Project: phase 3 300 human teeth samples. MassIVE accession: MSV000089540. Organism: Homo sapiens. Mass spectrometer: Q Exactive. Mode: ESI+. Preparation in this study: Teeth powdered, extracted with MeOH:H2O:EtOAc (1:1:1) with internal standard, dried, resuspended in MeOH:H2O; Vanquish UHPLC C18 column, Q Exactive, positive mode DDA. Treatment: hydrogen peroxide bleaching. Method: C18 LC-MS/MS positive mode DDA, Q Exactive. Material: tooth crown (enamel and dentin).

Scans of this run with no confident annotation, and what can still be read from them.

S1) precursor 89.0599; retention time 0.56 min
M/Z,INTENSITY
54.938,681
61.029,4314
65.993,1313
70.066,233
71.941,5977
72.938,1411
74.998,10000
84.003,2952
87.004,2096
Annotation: C4H9O2+; most likely C4H8O2 as [M+H]+. No structure assigned. Much of the strong signal is not assigned to this ion.

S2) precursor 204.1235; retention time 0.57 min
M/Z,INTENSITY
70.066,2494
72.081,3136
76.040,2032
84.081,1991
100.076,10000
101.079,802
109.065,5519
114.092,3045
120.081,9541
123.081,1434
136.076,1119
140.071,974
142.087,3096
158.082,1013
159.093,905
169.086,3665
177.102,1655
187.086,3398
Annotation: Formula candidates: C9H18NO4+ (81% of fragment height). Assuming C9H18NO4+: fragments: 169.086 C9H13O3+, 158.082 C7H12NO3+, 142.087 C7H12NO2+, 140.071 C7H10NO2+, 136.076 C8H10NO+, 123.081 C8H11O+, 120.081 C8H10N+, 114.092 C6H12NO+, 109.065 C7H9O+, 100.076 C5H10NO+, 84.081 C5H10N+, 76.040 C2H6NO2+, 72.081 C4H10N+, 70.066 C4H8N+. Precursor loses H2O + NH3 to 169.086, C2H6O to 158.082, C5H8O4 to 72.081.

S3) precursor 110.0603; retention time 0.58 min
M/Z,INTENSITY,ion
56.050,131,C3H6N+
67.030,292,
67.042,99,
68.050,435,C4H6N+
68.983,289,
80.050,130,C5H6N+
82.014,127,
82.065,1486,C5H8N+
86.993,325,
87.004,866,
88.004,118,
94.029,605,C5H4NO+
96.044,167,C5H6NO+
98.952,109,
100.025,263,
105.004,144,
110.060,10000,precursor
Annotation: C6H8NO+; most likely C6H7NO as [M+H]+. No structure assigned.

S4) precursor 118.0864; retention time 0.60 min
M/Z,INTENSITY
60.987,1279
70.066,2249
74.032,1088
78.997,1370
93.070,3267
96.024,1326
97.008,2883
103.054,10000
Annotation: Ion formula probably C5H12NO2+. Much of the strong signal is not assigned to this ion.

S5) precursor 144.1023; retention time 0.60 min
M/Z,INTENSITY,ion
58.066,785,C3H8N+
70.065,3687,C4H8N+
72.081,2766,C4H10N+
81.070,3625,C6H9+
84.081,2207,C5H10N+
84.960,6592,
85.065,3225,C5H9O+
86.097,1364,C5H12N+
88.076,4407,C4H10NO+
99.044,2170,C5H7O2+
99.080,762,C6H11O+
100.076,1697,C5H10NO+
102.092,2157,C5H12NO+
111.056,1388,
126.092,4141,C7H12NO+
127.039,8462,
127.086,1055,
144.102,10000,precursor
Annotation: Composition C7H14NO2+; not identified further.

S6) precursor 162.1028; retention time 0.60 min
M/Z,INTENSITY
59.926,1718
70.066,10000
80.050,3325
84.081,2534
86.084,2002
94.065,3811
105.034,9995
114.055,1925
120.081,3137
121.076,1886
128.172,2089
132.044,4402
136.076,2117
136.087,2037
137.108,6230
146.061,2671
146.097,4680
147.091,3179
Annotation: Ion formula probably C9H12N3+. Much of the strong signal is not assigned to this ion.

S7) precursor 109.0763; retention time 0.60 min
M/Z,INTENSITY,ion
55.018,738,
55.055,725,C4H7+
56.050,1075,C3H6N+
60.036,796,
68.050,10000,C4H6N+
68.982,877,
69.045,1164,C3H5N2+
70.065,1285,C4H8N+
82.065,5327,C5H8N+
83.061,892,C4H7N2+
83.069,1619,
84.081,929,
86.993,1025,
87.004,2052,
93.070,974,
94.029,9526,
94.065,944,
100.024,933,
Annotation: Ion formula probably C6H9N2+. May be an in-source fragment.

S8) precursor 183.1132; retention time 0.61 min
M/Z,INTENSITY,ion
70.066,4299,C4H8N+
72.081,3679,C4H10N+
84.081,2629,C5H10N+
86.097,2957,C5H12N+
98.060,1361,C5H8NO+
100.076,1344,C5H10NO+
112.076,1368,C6H10NO+
114.956,1346,
115.087,10000,C5H11N2O+
126.092,1841,C7H12NO+
139.086,2517,C7H11N2O+
140.071,4817,C7H10NO2+
140.144,2151,
155.118,1433,C8H15N2O+
167.118,1986,
168.066,1672,
168.102,1879,
168.139,2003,
Annotation: C9H15N2O2+; most likely C9H14N2O2 as [M+H]+. No structure assigned.

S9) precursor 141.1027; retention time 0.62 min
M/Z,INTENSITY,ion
70.066,1180,C4H8N+
72.081,4370,C4H10N+
81.070,1748,C6H9+
84.960,4458,
86.097,5156,C5H12N+
96.081,2808,C6H10N+
98.060,1282,C5H8NO+
99.044,2467,
99.092,1224,C5H11N2+
100.076,2939,C5H10NO+
100.095,1696,
101.950,1427,
110.060,2020,C6H8NO+
111.055,1161,C5H7N2O+
114.092,3975,C6H12NO+
124.076,2939,C7H10NO+
126.092,1663,
127.039,10000,
Annotation: Ion formula probably C7H13N2O+.

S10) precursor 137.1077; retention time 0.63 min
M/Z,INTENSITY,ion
70.066,7031,C4H8N+
72.081,1877,C4H10N+
80.050,2010,C5H6N+
82.065,2479,C5H8N+
83.060,2151,C4H7N2+
94.029,1572,
94.065,10000,C6H8N+
96.081,3423,C6H10N+
97.076,3040,C5H9N2+
98.060,4021,
108.045,1676,
110.072,4507,
110.084,1431,
111.092,3716,C6H11N2+
122.060,6226,
122.097,1649,
Annotation: Ion formula probably C8H13N2+.

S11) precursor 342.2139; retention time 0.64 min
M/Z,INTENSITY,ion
70.066,10000,C4H8N+
84.081,617,C5H10N+
86.097,3303,C5H12N+
105.034,881,C7H5O+
115.087,1207,C5H11N2O+
116.071,717,C5H10NO2+
127.087,7607,C6H11N2O+
129.102,1159,C6H13N2O+
155.082,9375,C7H11N2O2+
163.075,2175,C10H11O2+
169.098,885,C8H13N2O2+
172.108,709,C7H14N3O2+
173.093,1697,C7H13N2O3+
187.108,1426,C8H15N2O3+
209.092,1061,C10H13N2O3+
212.104,617,C9H14N3O3+
215.140,1464,C10H19N2O3+
286.704,623,
Annotation: C15H28N5O4+; most likely C15H27N5O4 as [M+H]+. No structure assigned.

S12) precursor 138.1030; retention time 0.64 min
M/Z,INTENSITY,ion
82.065,218,C5H8N+
94.065,236,C6H8N+
96.044,171,
96.081,186,C6H10N+
110.071,462,C5H8N3+
138.103,10000,precursor
Annotation: C7H12N3+; most likely C7H11N3 as [M+H]+. No structure assigned.
Ranked candidates for C7H11N3 [M+H]+: 5% 3-cyclopropyl-1-methylpyrazol-5-amine, Cn1nc(C2CC2)cc1N; 4% 3-methyl-7,8-dihydro-6H-pyrazolo[1,2-a][1,2,4]triazine, CC1=CN2CCCN2C=N1; 3% 4,5,6,7-tetrahydro-1H-benzimidazol-2-amine, Nc1nc2c([nH]1)CCCC2; 88% other

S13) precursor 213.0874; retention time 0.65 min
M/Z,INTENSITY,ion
70.066,8086,C4H8N+
72.081,1539,C4H10N+
84.081,1058,C5H10N+
86.060,723,C4H8NO+
86.097,883,
98.060,2664,C5H8NO+
99.008,953,C4H3O3+
112.076,836,C6H10NO+
114.092,734,C6H12NO+
115.087,4646,C5H11N2O+
127.087,883,C6H11N2O+
167.082,4878,C8H11N2O2+
167.119,1095,
168.102,654,
195.077,10000,C9H11N2O3+
195.113,1438,
195.150,778,
213.088,1196,precursor
Annotation: [M+H]+ of C9H12N2O4; a weak lead is 4-oxo-4-[(2-oxopiperidin-3-yl)amino]but-2-enoic acid, O=C(O)C=CC(=O)NC1CCCNC1=O or something close to it. Class: Carboxylic acids and derivatives.
Ranked candidates for C9H12N2O4 [M+H]+: 20% 4-oxo-4-[(2-oxopiperidin-3-yl)amino]but-2-enoic acid, O=C(O)C=CC(=O)NC1CCCNC1=O; 80% other

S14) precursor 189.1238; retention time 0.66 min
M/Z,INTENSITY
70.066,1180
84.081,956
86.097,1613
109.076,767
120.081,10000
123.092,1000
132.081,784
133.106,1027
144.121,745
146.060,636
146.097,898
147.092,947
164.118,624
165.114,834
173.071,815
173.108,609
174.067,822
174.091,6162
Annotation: Composition C8H17N2O3+; not identified further.

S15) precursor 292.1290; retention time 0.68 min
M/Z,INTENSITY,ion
70.065,1066,C4H8N+
84.045,1520,C4H6NO+
84.081,478,C5H10N+
105.070,934,C8H9+
107.049,1422,C7H7O+
109.077,451,C6H9N2+
120.081,613,C8H10N+
122.097,1016,C8H12N+
125.071,397,
136.076,10000,C8H10NO+
137.080,444,
145.098,647,C6H13N2O2+
153.066,1190,C7H9N2O2+
177.103,376,
202.087,1234,C12H12NO2+
247.108,5708,C13H15N2O3+
248.111,449,
292.129,389,precursor
Annotation: Ion formula probably C14H18N3O4+.
